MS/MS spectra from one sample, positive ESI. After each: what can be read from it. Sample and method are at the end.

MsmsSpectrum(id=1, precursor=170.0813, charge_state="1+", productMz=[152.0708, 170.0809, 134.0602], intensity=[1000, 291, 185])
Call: [M+H]+ of C8H11NO3, probably pyridoxine, Cc1ncc(CO)c(CO)c1O. Class: Pyridines and derivatives. RT = 1.3 min Energy setting: 32.
Structure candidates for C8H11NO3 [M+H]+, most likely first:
  pyridoxine, Cc1ncc(CO)c(CO)c1O: 0.79
  something else: 0.21
Peak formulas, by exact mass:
  134.0602: C8H8NO+ loss of 2 H2O
  152.0708: C8H10NO2+ loss of H2O
  170.0809: C8H12NO3+ (precursor)

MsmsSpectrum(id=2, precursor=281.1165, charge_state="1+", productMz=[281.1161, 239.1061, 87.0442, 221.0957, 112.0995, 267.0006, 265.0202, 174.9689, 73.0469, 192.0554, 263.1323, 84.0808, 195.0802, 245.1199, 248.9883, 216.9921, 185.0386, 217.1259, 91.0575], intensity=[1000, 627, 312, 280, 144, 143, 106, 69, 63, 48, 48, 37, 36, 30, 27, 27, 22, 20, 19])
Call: Mass differences fit C2H2O to 239.1061, C2H4O2 to 221.0957. Low-mass fragments fit 87.0442 C4H7O2+, 84.0808 C5H10N+. RT = 1.3 min Energy setting: 32.

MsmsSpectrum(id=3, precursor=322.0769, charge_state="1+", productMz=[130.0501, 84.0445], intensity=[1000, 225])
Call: Ion formula probably C11H16NO10+. Class: Carboxylic acids and derivatives. RT = 1.3 min Energy setting: 32.
Structure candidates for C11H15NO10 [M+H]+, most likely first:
  O=C(O)CCC(NC(=O)C(O)(CC(=O)O)CC(=O)O)C(=O)O: 0.09
  NC(CCC(=O)OC(CC(=O)O)(CC(=O)O)C(=O)O)C(=O)O: 0.04
  something else: 0.87
Peak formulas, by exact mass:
  84.0445: C4H6NO+
  130.0501: C5H8NO3+

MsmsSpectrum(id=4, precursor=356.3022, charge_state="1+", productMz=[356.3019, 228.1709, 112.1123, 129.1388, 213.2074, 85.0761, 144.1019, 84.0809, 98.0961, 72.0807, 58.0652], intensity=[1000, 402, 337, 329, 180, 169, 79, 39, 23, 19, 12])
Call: Tentative formulas, best first: C18H38N5O2+ 0.68. If right, neutral C18H37N5O2, [M+H]+. If C18H38N5O2+: fragment formulas: 228.1709 C11H22N3O2+, 213.2074 C11H25N4+, 144.1019 C7H14NO2+, 129.1388 C7H17N2+, 112.1123 C7H14N+, 98.0961 C6H12N+, 85.0761 C4H9N2+, 84.0809 C5H10N+, 72.0807 C4H10N+. RT = 1.4 min Energy setting: 32.

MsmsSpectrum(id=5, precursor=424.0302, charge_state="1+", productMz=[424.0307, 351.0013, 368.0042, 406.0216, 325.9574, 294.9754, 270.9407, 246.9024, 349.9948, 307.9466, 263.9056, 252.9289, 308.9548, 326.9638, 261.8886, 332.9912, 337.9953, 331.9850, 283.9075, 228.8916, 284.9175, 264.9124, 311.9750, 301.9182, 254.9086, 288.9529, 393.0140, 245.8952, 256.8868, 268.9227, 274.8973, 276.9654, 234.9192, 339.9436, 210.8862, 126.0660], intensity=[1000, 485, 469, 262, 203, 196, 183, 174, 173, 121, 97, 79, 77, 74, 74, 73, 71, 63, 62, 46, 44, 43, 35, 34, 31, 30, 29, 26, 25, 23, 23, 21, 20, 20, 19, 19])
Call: Reads as inorganic or metal-containing ion. RT = 1.4 min Energy setting: 32.

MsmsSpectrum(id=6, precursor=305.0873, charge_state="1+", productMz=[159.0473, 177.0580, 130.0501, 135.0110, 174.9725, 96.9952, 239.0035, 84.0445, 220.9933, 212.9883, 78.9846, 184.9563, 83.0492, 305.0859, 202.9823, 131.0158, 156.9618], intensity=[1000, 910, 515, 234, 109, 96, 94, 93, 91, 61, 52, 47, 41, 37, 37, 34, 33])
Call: Low-mass fragments fit 130.0501 C5H8NO3+, 84.0445 C4H6NO+. RT = 1.4 min Energy setting: 32.

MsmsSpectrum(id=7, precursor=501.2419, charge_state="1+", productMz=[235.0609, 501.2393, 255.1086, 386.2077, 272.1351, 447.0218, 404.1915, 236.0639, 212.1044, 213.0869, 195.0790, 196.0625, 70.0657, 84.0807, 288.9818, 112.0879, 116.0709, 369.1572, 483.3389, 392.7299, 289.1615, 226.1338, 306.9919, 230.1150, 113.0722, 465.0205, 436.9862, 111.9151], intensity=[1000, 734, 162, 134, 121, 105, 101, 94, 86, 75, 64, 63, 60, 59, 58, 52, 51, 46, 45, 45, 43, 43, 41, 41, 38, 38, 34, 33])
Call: C19H33N8O8+; most likely C19H32N8O8 as [M+H]+. No structure assigned. Class: Polypeptides. This scan alone may not settle the call. RT = 1.4 min Energy setting: 32.
Structure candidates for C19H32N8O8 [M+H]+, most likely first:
  N=C(N)NCCCC(NC(=O)C(N)CC(=O)O)C(=O)NC(CC(N)=O)C(=O)N1CCCC1C(=O)O (in silico): 0.19
  something else: 0.81
Peak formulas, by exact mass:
  70.0657: C4H8N+
  84.0807: C5H10N+
  112.0879: C5H10N3+
  116.0709: C5H10NO2+
  196.0625: C10H6N5+
  213.0869: C9H13N2O4+
  226.1338: C14H16N3+
  230.1150: C10H12N7+
  289.1615: C10H21N6O4+
  501.2393: C19H33N8O8+ (precursor)

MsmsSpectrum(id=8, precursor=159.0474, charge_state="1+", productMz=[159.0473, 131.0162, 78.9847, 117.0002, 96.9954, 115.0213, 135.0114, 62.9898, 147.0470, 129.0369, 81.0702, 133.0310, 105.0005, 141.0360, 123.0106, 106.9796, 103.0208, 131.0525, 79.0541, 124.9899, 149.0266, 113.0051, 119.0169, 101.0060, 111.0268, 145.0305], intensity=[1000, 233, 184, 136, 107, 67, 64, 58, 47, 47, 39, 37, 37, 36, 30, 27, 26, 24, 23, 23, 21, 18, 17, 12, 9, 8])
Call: Ion formula probably C7H11O2S+. This ion alone may not settle the call. RT = 1.4 min Energy setting: 32.
Peak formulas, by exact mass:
  62.9898: CH3OS+ loss of C6H8O
  78.9847: CH3O2S+ loss of C6H8
  79.0541: C6H7+ loss of CH4O2S
  81.0702: C6H9+ loss of CH2O2S
  101.0060: C4H5OS+ loss of C3H6O
  103.0208: C4H7OS+ loss of C3H4O
  105.0005: C3H5O2S+ loss of C4H6
  113.0051: C5H5OS+ loss of C2H6O
  115.0213: C5H7OS+ loss of C2H4O
  117.0002: C4H5O2S+ loss of C3H6
  119.0169: C4H7O2S+ loss of C3H4
  129.0369: C6H9OS+ loss of CH2O
  131.0162: C5H7O2S+ loss of C2H4
  131.0525: C6H11OS+ loss of CO
  133.0310: C5H9O2S+ loss of C2H2
  159.0473: C7H11O2S+ (precursor)

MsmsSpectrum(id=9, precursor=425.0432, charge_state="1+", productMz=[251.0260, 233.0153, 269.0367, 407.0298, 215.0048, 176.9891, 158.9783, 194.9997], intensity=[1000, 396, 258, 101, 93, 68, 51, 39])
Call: Tentative formulas, best first: C12H17N4O9S2+ 0.21. RT = 1.4 min Energy setting: 32.

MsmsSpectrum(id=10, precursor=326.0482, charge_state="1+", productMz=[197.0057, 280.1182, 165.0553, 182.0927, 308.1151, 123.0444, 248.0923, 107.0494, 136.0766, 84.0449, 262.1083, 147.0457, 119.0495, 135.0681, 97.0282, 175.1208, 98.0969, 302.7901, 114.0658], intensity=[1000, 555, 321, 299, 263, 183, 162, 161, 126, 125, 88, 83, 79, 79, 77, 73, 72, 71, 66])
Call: Ion formula probably C11H13NNaO9+. This ion alone may not settle the call. RT = 1.5 min Energy setting: 32.
Peak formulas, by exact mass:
  84.0449: C4H6NO+
  97.0282: C5H5O2+
  107.0494: C7H7O+
  119.0495: C8H7O+
  123.0444: C7H7O2+
  136.0766: C8H10NO+
  165.0553: C9H9O3+
  197.0057: C6H6NaO6+

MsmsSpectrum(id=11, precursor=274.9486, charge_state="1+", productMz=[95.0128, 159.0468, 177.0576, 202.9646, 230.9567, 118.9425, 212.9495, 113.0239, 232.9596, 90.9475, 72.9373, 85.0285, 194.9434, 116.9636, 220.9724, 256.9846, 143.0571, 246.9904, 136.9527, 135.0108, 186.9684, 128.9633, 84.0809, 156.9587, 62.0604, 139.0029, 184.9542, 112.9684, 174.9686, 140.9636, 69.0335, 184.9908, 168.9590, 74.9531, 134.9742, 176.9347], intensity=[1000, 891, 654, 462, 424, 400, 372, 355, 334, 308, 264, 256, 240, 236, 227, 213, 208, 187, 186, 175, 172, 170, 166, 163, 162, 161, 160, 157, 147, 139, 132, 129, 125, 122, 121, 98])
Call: Low-mass fragments fit 69.0335 C4H5O+, 62.0604 C2H8NO+. RT = 1.5 min Energy setting: 32.

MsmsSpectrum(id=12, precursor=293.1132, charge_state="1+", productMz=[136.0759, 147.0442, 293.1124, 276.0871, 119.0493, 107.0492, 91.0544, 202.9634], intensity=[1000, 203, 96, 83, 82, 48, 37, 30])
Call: C14H17N2O5+; most likely C14H16N2O5 as [M+H]+. No structure assigned. Class: Carboxylic acids and derivatives. The spectrum may be mixed. RT = 1.5 min Energy setting: 32.
Structure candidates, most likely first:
  NC(Cc1ccc(O)cc1)C(=O)N1C(=O)CCC1C(=O)O as [M+H]+ (in silico): 0.14
  tyrosylglutamic acid, NC(Cc1ccc(O)cc1)C(=O)NC(CCC(=O)O)C(=O)O as [M+H-H2O]+: 0.12
  something else: 0.74
Peak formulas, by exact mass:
  107.0492: C7H7O+
  119.0493: C8H7O+
  136.0759: C8H10NO+
  147.0442: C9H7O2+
  276.0871: C14H14NO5+ loss of NH3
  293.1124: C14H17N2O5+ (precursor)

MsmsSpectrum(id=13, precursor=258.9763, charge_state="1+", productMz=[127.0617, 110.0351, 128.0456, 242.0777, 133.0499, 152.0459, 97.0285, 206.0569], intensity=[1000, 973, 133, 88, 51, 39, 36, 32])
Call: Unassigned. The spectrum may be mixed. RT = 1.5 min Energy setting: 32.

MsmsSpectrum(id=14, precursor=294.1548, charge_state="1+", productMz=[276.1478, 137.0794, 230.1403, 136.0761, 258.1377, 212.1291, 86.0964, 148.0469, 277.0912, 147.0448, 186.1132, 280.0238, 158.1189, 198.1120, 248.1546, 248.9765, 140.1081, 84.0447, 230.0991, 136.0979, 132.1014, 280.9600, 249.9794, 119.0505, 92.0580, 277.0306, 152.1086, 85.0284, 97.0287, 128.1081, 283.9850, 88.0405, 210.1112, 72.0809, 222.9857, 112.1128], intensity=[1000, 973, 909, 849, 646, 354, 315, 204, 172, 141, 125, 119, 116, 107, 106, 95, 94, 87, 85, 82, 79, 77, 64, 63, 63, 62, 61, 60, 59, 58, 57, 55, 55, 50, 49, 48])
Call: C12H24NO7+; most likely C12H23NO7 as [M+H]+. No structure assigned. RT = 1.5 min Energy setting: 32.

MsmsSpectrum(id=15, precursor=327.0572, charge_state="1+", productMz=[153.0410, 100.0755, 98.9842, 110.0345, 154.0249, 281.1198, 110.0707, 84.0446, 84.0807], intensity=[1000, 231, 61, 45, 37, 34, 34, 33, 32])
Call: Tentative formulas, best first: C11H11N4O8+ 0.82. If right, neutral C11H10N4O8, [M+H]+. If C11H11N4O8+: peaks explained: 153.0410 C5H5N4O2+, 110.0345 C4H4N3O+. RT = 1.5 min Energy setting: 32.

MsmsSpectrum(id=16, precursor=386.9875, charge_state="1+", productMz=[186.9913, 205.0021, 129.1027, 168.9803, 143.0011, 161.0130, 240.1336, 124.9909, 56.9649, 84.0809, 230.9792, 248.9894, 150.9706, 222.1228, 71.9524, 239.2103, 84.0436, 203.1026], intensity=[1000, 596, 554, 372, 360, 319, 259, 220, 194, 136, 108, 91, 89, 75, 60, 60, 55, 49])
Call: Low-mass fragments fit 129.1027 C6H13N2O+, 84.0809 C5H10N+. RT = 1.5 min Energy setting: 32.

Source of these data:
Organism or sample type: Homo sapiens
Acquired on: Thermo Q Exactive HF-X Orbitrap
Material: seminal plasma
Birth outcome: Not-live birth
Clinical group: low semen quality
This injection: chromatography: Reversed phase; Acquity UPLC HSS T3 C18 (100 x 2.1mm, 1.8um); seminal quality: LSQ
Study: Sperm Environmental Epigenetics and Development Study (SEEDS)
